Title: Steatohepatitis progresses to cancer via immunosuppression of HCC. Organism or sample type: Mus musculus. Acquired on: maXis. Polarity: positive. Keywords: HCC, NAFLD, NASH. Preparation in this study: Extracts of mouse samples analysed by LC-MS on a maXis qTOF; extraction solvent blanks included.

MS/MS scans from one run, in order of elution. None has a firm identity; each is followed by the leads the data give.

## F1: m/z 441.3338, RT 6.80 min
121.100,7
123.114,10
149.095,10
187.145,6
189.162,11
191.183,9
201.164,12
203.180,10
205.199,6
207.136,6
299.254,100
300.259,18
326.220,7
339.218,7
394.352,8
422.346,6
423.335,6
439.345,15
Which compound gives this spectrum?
Best ion formula, uncertain: C29H45O3+. Confidence 0.57.
Peak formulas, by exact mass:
- 299.254: C18H35O3+
- 207.136: C13H19O2+
- 203.180: C15H23+
- 201.164: C15H21+
- 189.162: C14H21+
- 187.145: C14H19+
- 149.095: C10H13O+
- 121.100: C9H13+

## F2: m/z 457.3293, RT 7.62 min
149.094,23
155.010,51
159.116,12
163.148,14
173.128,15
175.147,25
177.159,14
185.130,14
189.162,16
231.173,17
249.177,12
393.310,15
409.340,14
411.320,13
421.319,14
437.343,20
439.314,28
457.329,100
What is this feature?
Best ion formula, uncertain: C29H45O4+.

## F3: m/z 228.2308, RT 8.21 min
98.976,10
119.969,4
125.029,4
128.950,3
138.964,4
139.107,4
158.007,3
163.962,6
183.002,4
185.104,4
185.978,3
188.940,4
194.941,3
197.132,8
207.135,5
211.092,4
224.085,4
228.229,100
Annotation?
Best ion formula, uncertain: C14H30NO+. This spectrum alone may not be enough to confirm it.
